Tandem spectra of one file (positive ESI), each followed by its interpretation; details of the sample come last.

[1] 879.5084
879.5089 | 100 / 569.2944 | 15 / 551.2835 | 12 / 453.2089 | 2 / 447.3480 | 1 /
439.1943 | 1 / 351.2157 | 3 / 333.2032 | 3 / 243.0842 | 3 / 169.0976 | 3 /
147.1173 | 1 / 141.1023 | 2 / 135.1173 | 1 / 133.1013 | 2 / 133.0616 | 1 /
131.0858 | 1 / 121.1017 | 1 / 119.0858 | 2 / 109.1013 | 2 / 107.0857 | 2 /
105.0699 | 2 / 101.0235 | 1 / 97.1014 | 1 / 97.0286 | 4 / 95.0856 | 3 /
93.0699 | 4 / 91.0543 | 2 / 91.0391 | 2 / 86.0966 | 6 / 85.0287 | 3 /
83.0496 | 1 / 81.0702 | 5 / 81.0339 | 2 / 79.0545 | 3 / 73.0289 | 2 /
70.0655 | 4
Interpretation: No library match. No formula scored well. Fragments with one fitting formula: 97.0286 C5H5O2+, 93.0699 C7H9+, 86.0966 C5H12N+, 81.0702 C6H9+, 70.0655 C4H8N+. tR 655 s.

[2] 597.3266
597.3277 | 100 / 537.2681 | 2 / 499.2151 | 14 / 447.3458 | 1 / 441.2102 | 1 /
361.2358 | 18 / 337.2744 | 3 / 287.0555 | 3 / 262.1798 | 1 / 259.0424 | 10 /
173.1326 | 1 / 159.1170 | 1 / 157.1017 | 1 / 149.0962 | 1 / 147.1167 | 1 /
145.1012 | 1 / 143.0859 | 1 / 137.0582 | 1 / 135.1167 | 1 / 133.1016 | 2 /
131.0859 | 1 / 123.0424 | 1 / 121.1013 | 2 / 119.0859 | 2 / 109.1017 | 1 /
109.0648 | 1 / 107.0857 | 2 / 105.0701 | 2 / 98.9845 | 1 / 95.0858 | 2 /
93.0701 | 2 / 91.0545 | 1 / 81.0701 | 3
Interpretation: Ion C29H50NaO11+, likely [M+Na]+ of C29H50O11; structure open. This scan alone may not settle the call. tR 656 s.

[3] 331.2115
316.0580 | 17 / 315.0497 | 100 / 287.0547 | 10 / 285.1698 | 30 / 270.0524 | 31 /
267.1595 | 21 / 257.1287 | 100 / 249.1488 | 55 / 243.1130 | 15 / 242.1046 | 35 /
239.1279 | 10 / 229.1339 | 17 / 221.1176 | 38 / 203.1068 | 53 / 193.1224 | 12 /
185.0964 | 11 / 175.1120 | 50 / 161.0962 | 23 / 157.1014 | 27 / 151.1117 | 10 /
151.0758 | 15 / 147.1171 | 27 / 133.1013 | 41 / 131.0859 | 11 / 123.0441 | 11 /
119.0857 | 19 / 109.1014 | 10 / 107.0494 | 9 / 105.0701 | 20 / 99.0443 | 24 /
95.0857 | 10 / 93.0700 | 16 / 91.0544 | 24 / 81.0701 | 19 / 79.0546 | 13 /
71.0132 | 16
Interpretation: Ion C17H31O6+, likely [M+H]+ of C17H30O6; structure open. tR 656 s.

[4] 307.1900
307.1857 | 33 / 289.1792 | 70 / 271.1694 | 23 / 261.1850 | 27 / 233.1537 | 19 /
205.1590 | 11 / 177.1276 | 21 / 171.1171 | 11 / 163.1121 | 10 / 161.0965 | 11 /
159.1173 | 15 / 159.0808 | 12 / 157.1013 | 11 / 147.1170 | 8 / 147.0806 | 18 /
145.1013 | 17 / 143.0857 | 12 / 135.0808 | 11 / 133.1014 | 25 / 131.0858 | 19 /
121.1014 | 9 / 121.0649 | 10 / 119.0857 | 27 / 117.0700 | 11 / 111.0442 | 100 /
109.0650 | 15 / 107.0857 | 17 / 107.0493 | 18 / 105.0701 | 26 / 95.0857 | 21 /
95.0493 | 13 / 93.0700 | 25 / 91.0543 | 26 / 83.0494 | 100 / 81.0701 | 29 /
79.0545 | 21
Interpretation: Tentatively the lipid FA 18:5;O2 (C18H26O4, [M+H]+). tR 658 s.

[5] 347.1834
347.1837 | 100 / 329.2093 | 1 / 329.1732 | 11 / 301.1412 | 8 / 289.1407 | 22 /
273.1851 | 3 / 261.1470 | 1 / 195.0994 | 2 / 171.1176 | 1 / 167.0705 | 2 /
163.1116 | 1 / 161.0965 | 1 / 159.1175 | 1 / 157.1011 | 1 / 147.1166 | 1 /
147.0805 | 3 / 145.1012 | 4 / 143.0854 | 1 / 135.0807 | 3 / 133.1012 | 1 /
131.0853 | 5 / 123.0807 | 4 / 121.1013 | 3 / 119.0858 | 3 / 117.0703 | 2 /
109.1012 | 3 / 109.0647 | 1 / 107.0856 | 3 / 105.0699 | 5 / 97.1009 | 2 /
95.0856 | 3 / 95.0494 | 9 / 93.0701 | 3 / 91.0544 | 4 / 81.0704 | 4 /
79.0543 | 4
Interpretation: Tentative composition C18H28NaO5+. tR 658 s.

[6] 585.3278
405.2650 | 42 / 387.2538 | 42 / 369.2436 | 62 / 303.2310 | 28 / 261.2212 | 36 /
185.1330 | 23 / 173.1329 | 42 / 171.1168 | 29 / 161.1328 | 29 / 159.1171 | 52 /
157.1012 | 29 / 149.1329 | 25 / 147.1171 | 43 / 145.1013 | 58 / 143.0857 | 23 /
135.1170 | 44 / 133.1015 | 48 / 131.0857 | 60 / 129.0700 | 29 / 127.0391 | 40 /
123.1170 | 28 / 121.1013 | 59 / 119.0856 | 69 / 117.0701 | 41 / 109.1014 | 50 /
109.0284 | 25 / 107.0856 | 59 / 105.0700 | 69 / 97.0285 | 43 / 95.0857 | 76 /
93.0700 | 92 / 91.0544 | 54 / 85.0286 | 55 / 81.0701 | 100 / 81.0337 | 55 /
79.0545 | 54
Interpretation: Tentative composition C30H49O11+. tR 661 s.

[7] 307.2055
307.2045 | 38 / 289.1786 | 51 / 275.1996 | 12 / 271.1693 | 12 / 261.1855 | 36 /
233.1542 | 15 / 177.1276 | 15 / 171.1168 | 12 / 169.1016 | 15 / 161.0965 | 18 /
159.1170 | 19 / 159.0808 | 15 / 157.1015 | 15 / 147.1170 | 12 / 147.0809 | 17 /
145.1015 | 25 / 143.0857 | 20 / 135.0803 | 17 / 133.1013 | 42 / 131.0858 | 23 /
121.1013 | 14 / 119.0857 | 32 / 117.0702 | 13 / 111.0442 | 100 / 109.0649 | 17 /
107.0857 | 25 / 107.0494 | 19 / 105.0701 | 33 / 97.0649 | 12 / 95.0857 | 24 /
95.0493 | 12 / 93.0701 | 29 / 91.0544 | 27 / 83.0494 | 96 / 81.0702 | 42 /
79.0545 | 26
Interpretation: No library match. No formula scored well. Fragments with one fitting formula: 133.1013 C10H13+, 119.0857 C9H11+, 105.0701 C8H9+, 83.0494 C5H7O+, 81.0702 C6H9+. tR 661 s.

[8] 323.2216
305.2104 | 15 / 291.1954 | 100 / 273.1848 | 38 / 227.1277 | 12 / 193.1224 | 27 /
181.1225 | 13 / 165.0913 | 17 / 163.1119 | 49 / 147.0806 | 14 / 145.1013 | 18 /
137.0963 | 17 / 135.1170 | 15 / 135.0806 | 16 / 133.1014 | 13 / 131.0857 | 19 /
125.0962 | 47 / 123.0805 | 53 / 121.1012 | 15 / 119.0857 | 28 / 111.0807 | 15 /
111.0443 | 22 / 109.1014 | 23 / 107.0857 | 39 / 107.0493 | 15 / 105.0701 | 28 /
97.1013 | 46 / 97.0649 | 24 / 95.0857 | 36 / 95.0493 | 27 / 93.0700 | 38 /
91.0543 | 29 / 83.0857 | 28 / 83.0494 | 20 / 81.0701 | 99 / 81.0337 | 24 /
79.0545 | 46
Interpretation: Tentatively the lipid FA 18:4;O2 methyl ester (C19H30O4, [M+H]+). tR 661 s.

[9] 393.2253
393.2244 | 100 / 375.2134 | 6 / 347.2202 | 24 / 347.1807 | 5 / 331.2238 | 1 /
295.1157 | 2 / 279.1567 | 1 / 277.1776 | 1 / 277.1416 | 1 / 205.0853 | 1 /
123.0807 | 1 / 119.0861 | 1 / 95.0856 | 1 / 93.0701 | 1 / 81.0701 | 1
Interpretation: Ion C20H34NaO6+, likely [M+Na]+ of C20H34O6; structure open. tR 661 s.

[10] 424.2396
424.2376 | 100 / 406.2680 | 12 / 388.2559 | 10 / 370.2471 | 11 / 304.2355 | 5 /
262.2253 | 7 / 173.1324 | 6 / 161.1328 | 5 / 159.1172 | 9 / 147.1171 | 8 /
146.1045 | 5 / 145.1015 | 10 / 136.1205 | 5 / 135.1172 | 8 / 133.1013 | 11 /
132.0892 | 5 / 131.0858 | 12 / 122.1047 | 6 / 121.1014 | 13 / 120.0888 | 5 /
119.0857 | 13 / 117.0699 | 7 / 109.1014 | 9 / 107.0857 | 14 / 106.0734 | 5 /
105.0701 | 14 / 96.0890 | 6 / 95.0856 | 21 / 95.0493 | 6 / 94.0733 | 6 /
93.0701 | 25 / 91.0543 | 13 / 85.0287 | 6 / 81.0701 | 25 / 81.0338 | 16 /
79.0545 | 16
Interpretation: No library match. Tentative formulas, best first: C28H30N3O+ 0.10. Fragments with one fitting formula: 95.0856 C7H11+, 93.0701 C7H9+, 81.0701 C6H9+, 81.0338 C5H5O+, 79.0545 C6H7+. tR 662 s.

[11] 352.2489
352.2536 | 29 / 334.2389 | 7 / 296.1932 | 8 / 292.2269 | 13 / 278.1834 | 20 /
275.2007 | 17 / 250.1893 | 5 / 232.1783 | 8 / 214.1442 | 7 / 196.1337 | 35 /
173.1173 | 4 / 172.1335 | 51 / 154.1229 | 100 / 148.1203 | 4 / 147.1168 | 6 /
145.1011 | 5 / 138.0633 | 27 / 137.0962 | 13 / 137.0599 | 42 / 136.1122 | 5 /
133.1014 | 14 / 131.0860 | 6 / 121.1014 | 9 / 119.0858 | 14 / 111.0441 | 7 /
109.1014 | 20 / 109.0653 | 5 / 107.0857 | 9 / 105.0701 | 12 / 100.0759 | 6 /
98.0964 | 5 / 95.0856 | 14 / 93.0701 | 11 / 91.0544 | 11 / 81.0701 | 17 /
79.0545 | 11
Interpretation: Composition C20H34NO4+; not identified further. This scan alone may not settle the call. tR 662 s.

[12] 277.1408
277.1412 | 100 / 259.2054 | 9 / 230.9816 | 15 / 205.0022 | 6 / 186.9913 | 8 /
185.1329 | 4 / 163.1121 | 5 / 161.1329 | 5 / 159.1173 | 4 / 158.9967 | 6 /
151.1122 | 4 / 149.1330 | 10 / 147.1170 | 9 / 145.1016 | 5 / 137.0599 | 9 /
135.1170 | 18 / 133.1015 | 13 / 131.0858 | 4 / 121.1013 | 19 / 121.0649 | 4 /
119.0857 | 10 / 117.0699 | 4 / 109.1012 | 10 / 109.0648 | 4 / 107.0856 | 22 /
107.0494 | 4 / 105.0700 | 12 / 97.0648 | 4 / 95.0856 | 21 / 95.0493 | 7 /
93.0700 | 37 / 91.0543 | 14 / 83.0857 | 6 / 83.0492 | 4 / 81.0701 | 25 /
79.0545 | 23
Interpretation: Ion C14H22NaO4+, likely [M+Na]+ of C14H22O4; structure open. tR 664 s.

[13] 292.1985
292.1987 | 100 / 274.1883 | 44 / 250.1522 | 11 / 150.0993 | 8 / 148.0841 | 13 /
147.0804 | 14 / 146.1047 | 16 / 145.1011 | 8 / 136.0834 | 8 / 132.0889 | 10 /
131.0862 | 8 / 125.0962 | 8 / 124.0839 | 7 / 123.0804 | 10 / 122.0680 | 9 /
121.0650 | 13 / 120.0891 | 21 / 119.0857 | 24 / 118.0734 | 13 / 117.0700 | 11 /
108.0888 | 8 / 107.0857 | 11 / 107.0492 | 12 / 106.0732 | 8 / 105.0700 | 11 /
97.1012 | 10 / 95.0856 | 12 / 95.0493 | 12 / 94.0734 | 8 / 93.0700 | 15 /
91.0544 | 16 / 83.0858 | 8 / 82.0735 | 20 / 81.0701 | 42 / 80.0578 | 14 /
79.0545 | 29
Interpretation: Composition C18H27O3+; not identified further. The selected precursor is its M+1 isotope peak. tR 665 s.

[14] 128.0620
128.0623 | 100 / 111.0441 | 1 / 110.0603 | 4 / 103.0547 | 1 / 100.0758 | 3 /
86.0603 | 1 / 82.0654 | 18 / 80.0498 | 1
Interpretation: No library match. No formula scored well. tR 666 s.

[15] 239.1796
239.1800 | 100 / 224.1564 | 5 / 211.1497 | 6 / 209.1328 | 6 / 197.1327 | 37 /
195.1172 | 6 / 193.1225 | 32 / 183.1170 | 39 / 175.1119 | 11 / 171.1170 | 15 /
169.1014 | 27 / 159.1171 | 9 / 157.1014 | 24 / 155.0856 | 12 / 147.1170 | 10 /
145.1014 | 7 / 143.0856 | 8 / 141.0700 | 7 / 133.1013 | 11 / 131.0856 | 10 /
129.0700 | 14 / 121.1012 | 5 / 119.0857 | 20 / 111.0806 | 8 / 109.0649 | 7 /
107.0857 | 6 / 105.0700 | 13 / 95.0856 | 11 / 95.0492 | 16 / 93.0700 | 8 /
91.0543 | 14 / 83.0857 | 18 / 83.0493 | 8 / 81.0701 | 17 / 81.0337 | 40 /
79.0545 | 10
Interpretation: Composition C18H23+; not identified further. tR 667 s.

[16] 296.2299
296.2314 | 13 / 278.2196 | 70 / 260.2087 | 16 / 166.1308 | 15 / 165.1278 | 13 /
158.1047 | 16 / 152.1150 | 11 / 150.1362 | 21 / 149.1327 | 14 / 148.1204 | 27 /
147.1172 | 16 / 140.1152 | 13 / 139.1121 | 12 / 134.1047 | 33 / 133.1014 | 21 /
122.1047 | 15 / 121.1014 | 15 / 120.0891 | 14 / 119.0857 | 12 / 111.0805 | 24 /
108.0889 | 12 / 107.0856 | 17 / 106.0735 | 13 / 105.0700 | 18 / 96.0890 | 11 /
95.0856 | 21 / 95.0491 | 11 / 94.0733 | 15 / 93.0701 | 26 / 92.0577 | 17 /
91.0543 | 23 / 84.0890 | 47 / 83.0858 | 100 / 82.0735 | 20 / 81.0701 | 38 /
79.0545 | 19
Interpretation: Composition C18H31O3+; not identified further. The selected precursor is its M+1 isotope peak. tR 668 s.

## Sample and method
Study organism: Solanum lycopersicum
Acquired on: Q Exactive
Extract: methanol-water (1:1)
Material: soil
Method: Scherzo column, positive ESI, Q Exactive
Study: Tomato Endophyte Positive Mode
MassIVE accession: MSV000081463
